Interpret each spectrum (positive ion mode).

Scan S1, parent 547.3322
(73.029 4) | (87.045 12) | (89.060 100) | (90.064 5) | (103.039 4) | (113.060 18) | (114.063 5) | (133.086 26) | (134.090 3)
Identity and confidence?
Likely dodecaethylene glycol, OCCOCCOCCOCCOCCOCCOCCOCCOCCOCCOCCOCCO (C24H50O13, [M+H]+). A better scan would help confirm this. Estimated probability 0.78. Retention 3.7 min.
Peaks: 73.029 C3H5O2+ | 87.045 C4H7O2+ | 89.060 C4H9O2+ (piece *CCOCCO) | 113.060 C6H9O2+
Chance of each structure for C24H50O13 [M+H]+: dodecaethylene glycol, OCCOCCOCCOCCOCCOCCOCCOCCOCCOCCOCCOCCO (0.78) | none of these (0.22)

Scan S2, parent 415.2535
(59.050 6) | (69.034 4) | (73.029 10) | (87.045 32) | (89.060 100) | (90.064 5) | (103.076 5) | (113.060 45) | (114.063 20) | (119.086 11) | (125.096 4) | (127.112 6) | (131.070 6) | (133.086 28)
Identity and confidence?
Likely Nonaethylene glycol, OCCOCCOCCOCCOCCOCCOCCOCCOCCO (C18H38O10, [M+H]+). Likely class: Organooxygen compounds. A better scan would help confirm this. Estimated probability 0.81. Retention 3.8 min.
Peaks: 59.050 C3H7O+ | 73.029 C3H5O2+ | 87.045 C4H7O2+ | 89.060 C4H9O2+ (piece *CCOCCO) | 103.076 C5H11O2+ | 113.060 C6H9O2+ | 119.086 C9H11+ | 127.112 C8H15O+ | 131.070 C6H11O3+
Chance of each structure for C18H38O10 [M+H]+: Nonaethylene glycol, OCCOCCOCCOCCOCCOCCOCCOCCOCCO (0.81) | none of these (0.19)

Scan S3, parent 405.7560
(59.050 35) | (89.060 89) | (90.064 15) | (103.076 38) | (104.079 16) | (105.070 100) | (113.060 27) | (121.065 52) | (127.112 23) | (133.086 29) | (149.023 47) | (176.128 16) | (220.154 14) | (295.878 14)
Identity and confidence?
By mass alone: 89.060 C4H9O2+, 59.050 C3H7O+. Possible markers: 89.060 (polyethylene glycol unit). Retention 3.9 min.

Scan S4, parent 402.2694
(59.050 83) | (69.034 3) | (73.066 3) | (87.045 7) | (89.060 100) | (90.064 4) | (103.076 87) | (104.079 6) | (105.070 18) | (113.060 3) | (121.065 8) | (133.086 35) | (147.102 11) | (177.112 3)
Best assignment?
Tentatively COCCOCCOCCOCCOCCOCCOCCOCCO (C17H36O9, [M+NH4]+). Likely class: Organooxygen compounds. Estimated probability 0.57. Retention 3.9 min.
Peaks: 59.050 C3H7O+ | 87.045 C4H7O2+ | 89.060 C4H9O2+ | 103.076 C5H11O2+ | 105.070 C8H9+ | 121.065 C8H9O+ | 147.102 C7H15O3+
Chance of each structure for C17H36O9 [M+NH4]+: COCCOCCOCCOCCOCCOCCOCCOCCO (0.57) | none of these (0.43)

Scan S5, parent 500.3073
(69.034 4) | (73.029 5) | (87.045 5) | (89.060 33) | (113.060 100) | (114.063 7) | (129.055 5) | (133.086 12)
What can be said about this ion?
Likely formula C22H42O11 ([M+NH4]+, ion C22H46NO11+). Estimated probability 0.74. Retention 3.9 min.
Peaks: 69.034 C4H5O+ | 73.029 C3H5O2+ | 87.045 C4H7O2+ | 89.060 C4H9O2+ | 113.060 C6H9O2+ | 129.055 C6H9O3+
Chance of each structure for C22H42O11 [M+NH4]+: C=C(C)C(=O)OCCOCCOCCOCCOCCOCCOCCOCCOCCO (0.30) | none of these (0.70)

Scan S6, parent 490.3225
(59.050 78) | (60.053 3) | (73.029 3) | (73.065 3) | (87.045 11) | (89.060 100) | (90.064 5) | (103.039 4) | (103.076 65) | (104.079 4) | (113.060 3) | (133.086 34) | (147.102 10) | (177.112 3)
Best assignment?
Likely COCCOCCOCCOCCOCCOCCOCCOCCOCCOCCO (C21H44O11, [M+NH4]+). Likely class: Organooxygen compounds. Estimated probability 0.72. Retention 3.9 min.
Peaks: 59.050 C3H7O+ | 87.045 C4H7O2+ | 89.060 C4H9O2+ | 103.076 C5H11O2+ (piece *CCOCCOC) | 147.102 C7H15O3+ (piece *CCOCCOCCOC)
Chance of each structure for C21H44O11 [M+NH4]+: COCCOCCOCCOCCOCCOCCOCCOCCOCCOCCO (0.72) | none of these (0.28)

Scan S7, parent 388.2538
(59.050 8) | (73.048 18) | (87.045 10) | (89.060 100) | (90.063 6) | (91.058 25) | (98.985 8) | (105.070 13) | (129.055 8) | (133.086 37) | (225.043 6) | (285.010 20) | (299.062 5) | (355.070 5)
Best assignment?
[M+NH4]+ of C16H34O9; a weak lead is Octaethylene glycol, OCCOCCOCCOCCOCCOCCOCCOCCO or something close to it. Estimated probability 0.67. Retention 3.9 min.
Peaks: 59.050 C3H7O+ | 87.045 C4H7O2+ | 89.060 C4H9O2+ | 105.070 C8H9+ | 129.055 C6H9O3+
Chance of each structure for C16H34O9 [M+NH4]+: Octaethylene glycol, OCCOCCOCCOCCOCCOCCOCCOCCO (0.29) | none of these (0.71)

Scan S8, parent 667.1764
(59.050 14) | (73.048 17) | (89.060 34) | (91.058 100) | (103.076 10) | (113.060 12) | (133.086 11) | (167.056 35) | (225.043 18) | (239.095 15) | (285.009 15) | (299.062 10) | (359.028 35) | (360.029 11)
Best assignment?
Likely siloxane background ion. A better scan would help confirm this. Estimated probability 0.93. Retention 3.9 min.

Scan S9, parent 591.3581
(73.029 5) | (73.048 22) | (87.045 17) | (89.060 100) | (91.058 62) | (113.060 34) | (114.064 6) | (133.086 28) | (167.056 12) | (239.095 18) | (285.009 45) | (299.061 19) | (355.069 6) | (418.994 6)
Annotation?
Tentative composition C26H55O14+. Estimated probability 0.65. Retention 4.0 min.
Peaks: 73.029 C3H5O2+ | 87.045 C4H7O2+ | 89.060 C4H9O2+ | 113.060 C6H9O2+ | 167.056 C5H11O6+ | 239.095 C12H15O5+
Chance of each structure for C26H54O14 [M+H]+: HO-PEG13-OH, OCCOCCOCCOCCOCCOCCOCCOCCOCCOCCOCCOCCOCCO (0.16) | none of these (0.84)

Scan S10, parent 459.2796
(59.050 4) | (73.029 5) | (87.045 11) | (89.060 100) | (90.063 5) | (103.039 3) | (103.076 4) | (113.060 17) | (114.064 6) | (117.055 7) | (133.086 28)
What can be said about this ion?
By mass alone: 117.055 C5H9O3+, 89.060 C4H9O2+, 87.045 C4H7O2+. Possible markers: 89.060 (polyethylene glycol unit). Tentative formulas, best first: C20H43O11+, score 0.43. Retention 4.0 min.

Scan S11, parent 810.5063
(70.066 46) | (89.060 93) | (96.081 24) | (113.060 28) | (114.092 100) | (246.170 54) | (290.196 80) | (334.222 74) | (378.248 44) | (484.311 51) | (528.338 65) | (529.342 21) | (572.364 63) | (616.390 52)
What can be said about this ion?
By mass alone: 89.060 C4H9O2+, 70.066 C4H8N+. Possible markers: 89.060 (polyethylene glycol unit), 70.066 (proline immonium). Retention 4.0 min.

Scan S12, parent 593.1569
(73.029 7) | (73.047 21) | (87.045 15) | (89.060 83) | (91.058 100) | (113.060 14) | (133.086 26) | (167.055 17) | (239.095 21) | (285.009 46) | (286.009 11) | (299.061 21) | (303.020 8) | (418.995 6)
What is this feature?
By mass alone: 89.060 C4H9O2+, 87.045 C4H7O2+, 73.029 C3H5O2+. Possible markers: 89.060 (polyethylene glycol unit). Retention 4.0 min.

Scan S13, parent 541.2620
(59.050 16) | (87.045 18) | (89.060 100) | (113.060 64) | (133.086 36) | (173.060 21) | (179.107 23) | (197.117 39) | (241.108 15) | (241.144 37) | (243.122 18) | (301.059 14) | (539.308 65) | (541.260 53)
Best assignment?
By mass alone: 89.060 C4H9O2+, 87.045 C4H7O2+, 59.050 C3H7O+. Possible markers: 89.060 (polyethylene glycol unit). Retention 4.0 min.

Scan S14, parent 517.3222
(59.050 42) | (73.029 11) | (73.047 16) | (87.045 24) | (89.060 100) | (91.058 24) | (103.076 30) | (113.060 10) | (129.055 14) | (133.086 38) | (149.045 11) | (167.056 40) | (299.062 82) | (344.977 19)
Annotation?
Likely formula C23H48O12 ([M+H]+, ion C23H49O12+). Estimated probability 0.71. Retention 4.1 min.
Peaks: 59.050 C3H7O+ | 73.029 C3H5O2+ | 87.045 C4H7O2+ | 89.060 C4H9O2+ | 103.076 C5H11O2+ | 113.060 C6H9O2+ | 129.055 C6H9O3+ | 149.045 C5H9O5+ | 167.056 C5H11O6+
Chance of each structure for C23H48O12 [M+H]+: COCCOCCOCCOCCOCCOCCOCCOCCOCCOCCOCCO (0.45) | none of these (0.55)

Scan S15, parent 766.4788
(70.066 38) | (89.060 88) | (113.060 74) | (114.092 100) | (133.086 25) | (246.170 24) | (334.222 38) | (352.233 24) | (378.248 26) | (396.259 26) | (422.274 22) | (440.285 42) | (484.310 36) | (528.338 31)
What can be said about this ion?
By mass alone: 89.060 C4H9O2+, 70.066 C4H8N+. Possible markers: 89.060 (polyethylene glycol unit), 70.066 (proline immonium). Retention 4.2 min.

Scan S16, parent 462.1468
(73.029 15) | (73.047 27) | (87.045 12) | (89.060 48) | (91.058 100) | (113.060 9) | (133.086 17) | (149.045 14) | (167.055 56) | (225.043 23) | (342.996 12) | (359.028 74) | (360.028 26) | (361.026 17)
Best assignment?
Likely siloxane background ion. Estimated probability 0.95. Retention 4.2 min.

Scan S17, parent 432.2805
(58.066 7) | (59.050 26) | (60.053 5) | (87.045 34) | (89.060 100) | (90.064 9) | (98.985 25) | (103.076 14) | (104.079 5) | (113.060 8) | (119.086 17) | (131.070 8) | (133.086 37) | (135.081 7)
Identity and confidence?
[M+NH4]+ of C18H38O10; probably Nonaethylene glycol, OCCOCCOCCOCCOCCOCCOCCOCCOCCO or a near isomer. Estimated probability 0.83. Retention 4.2 min.
Peaks: 59.050 C3H7O+ | 87.045 C4H7O2+ | 89.060 C4H9O2+ | 103.076 C5H11O2+ | 113.060 C6H9O2+ | 119.086 C9H11+ | 131.070 C6H11O3+ | 135.081 C9H11O+
Chance of each structure for C18H38O10 [M+NH4]+: Nonaethylene glycol, OCCOCCOCCOCCOCCOCCOCCOCCOCCO (0.41) | none of these (0.59)

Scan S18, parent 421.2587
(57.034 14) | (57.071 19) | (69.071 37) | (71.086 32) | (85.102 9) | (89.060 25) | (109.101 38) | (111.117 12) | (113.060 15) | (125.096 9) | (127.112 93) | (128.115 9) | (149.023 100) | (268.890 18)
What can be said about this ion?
Likely formula C24H36O6 ([M+H]+, ion C24H37O6+). Estimated probability 0.84. Retention 4.2 min.
Peaks: 57.034 C3H5O+ | 57.071 C4H9+ | 69.071 C5H9+ | 71.086 C5H11+ | 85.102 C6H13+ | 109.101 C8H13+ | 111.117 C8H15+ | 113.060 C6H9O2+ | 125.096 C8H13O+ | 127.112 C8H15O+

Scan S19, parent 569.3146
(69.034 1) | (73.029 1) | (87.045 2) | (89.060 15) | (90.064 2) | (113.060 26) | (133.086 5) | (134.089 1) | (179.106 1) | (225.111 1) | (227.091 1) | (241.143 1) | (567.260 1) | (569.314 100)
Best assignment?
Likely dodecaethylene glycol, OCCOCCOCCOCCOCCOCCOCCOCCOCCOCCOCCOCCO (C24H50O13, [M+Na]+). Likely class: Organooxygen compounds. This ion alone may not settle the call. Estimated probability 0.78. Retention 4.2 min.
Peaks: 69.034 C4H5O+ | 87.045 C4H7O2+ | 89.060 C4H9O2+ (piece *CCOCCO) | 113.060 C6H9O2+ | 569.314 C24H50NaO13+ precursor

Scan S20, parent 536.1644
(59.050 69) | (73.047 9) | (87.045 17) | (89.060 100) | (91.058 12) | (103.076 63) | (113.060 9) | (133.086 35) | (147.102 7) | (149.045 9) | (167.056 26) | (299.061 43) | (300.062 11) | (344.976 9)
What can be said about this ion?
Likely siloxane background ion. A better scan would help confirm this. Estimated probability 0.93. Retention 4.2 min.

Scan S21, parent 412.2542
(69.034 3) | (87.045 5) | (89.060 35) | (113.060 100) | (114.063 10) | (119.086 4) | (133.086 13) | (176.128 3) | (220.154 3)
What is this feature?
By mass alone: 89.060 C4H9O2+, 87.045 C4H7O2+. Possible markers: 89.060 (polyethylene glycol unit). Tentative formulas, best first: C18H38NO9+, score 0.40. Retention 4.2 min.

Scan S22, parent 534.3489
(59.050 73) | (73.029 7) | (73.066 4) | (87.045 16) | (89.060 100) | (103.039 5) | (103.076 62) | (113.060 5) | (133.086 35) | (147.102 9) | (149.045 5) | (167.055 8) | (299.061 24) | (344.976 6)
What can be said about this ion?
Likely COCCOCCOCCOCCOCCOCCOCCOCCOCCOCCOCCO (C23H48O12, [M+NH4]+). Estimated probability 0.71. Retention 4.3 min.
Peaks: 59.050 C3H7O+ | 73.029 C3H5O2+ | 73.066 C4H9O+ | 87.045 C4H7O2+ | 89.060 C4H9O2+ | 103.039 C4H7O3+ | 103.076 C5H11O2+ (piece *CCOCCOC) | 113.060 C6H9O2+ | 147.102 C7H15O3+ (piece *CCOCCOCCOC) | 149.045 C5H9O5+ | 167.055 C5H11O6+
Chance of each structure for C23H48O12 [M+NH4]+: COCCOCCOCCOCCOCCOCCOCCOCCOCCOCCOCCO (0.71) | none of these (0.29)

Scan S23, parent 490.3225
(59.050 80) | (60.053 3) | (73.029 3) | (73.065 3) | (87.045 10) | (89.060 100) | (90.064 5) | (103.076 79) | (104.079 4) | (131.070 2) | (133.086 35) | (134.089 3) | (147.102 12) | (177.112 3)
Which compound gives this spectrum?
Likely COCCOCCOCCOCCOCCOCCOCCOCCOCCOCCO (C21H44O11, [M+NH4]+). Likely class: Organooxygen compounds. Estimated probability 0.73. Retention 4.3 min.
Peaks: 59.050 C3H7O+ | 87.045 C4H7O2+ | 89.060 C4H9O2+ | 103.076 C5H11O2+ (piece *CCOCCOC) | 147.102 C7H15O3+ (piece *CCOCCOCCOC)
Chance of each structure for C21H44O11 [M+NH4]+: COCCOCCOCCOCCOCCOCCOCCOCCOCCOCCO (0.73) | none of these (0.27)

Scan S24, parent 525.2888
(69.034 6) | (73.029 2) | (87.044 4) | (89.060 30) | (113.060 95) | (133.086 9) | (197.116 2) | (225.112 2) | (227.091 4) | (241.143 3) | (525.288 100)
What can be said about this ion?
Likely undecaethylene glycol, OCCOCCOCCOCCOCCOCCOCCOCCOCCOCCOCCO (C22H46O12, [M+Na]+). Likely class: Organooxygen compounds. This ion alone may not settle the call. Estimated probability 0.90. Retention 4.3 min.
Peaks: 69.034 C4H5O+ | 87.044 C4H7O2+ | 89.060 C4H9O2+ (piece *CCOCCO) | 113.060 C6H9O2+ | 525.288 C22H46NaO12+ precursor

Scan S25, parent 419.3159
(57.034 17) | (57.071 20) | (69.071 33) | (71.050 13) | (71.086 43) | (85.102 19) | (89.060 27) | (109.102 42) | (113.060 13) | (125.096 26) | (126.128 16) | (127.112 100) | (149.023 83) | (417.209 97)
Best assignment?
Likely formula C26H42O4 ([M+H]+, ion C26H43O4+). A better scan would help confirm this. Estimated probability 0.85. Retention 4.3 min.
Peaks: 57.034 C3H5O+ | 57.071 C4H9+ | 69.071 C5H9+ | 71.050 C4H7O+ | 71.086 C5H11+ | 85.102 C6H13+ | 109.102 C8H13+ | 113.060 C6H9O2+ | 125.096 C8H13O+ | 127.112 C8H15O+
Chance of each structure for C26H42O4 [M+H]+: Diisononyl phthalate, CC(C)CCCCCCOC(=O)c1ccccc1C(=O)OCCCCCCC(C)C (0.30) | Bis(3,5,5-trimethylhexyl) phthalate, CC(CCOC(=O)c1ccccc1C(=O)OCCC(C)CC(C)(C)C)CC(C)(C)C (0.04) | bis(2,4-dimethylheptyl) benzene-1,2-dicarboxylate, CCCC(C)CC(C)COC(=O)c1ccccc1C(=O)OCC(C)CC(C)CCC (0.03) | none of these (0.63)

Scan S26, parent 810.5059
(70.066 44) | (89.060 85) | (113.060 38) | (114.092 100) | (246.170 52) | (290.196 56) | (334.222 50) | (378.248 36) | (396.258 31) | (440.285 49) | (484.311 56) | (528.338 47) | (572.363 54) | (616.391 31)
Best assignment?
By mass alone: 89.060 C4H9O2+, 70.066 C4H8N+. Possible markers: 89.060 (polyethylene glycol unit), 70.066 (proline immonium). Retention 4.3 min.

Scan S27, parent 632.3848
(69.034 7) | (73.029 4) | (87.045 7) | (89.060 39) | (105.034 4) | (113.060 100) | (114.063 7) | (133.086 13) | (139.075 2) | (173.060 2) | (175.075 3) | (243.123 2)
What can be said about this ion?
Likely formula C28H54O14 ([M+NH4]+, ion C28H58NO14+). Estimated probability 0.80. Retention 4.4 min.
Peaks: 69.034 C4H5O+ | 73.029 C3H5O2+ | 87.045 C4H7O2+ | 89.060 C4H9O2+ | 113.060 C6H9O2+
Chance of each structure for C28H54O14 [M+NH4]+: C=C(C)C(=O)OCCOCCOCCOCCOCCOCCOCCOCCOCCOCCOCCOCCO (0.59) | none of these (0.41)

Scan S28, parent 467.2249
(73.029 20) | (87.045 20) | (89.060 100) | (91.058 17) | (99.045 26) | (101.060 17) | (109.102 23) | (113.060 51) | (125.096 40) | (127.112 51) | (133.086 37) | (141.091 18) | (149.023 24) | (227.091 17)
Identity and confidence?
By mass alone: 89.060 C4H9O2+, 87.045 C4H7O2+, 73.029 C3H5O2+. Possible markers: 89.060 (polyethylene glycol unit). Tentative formulas, best first: C24H35O9+, score 0.10. Retention 4.4 min.

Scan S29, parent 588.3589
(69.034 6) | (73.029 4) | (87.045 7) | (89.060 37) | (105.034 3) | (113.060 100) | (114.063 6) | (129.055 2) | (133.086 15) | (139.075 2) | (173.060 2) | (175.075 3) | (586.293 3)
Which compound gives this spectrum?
Likely formula C26H50O13 ([M+NH4]+, ion C26H54NO13+). Estimated probability 0.81. Retention 4.4 min.
Peaks: 69.034 C4H5O+ | 73.029 C3H5O2+ | 87.045 C4H7O2+ | 89.060 C4H9O2+ | 113.060 C6H9O2+
Chance of each structure for C26H50O13 [M+NH4]+: C=C(C)C(=O)OCCOCCOCCOCCOCCOCCOCCOCCOCCOCCOCCO (0.60) | none of these (0.40)

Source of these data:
Source: Theonella swinhoei
MS platform: Q Exactive
Strain: yellow chemotype
Title: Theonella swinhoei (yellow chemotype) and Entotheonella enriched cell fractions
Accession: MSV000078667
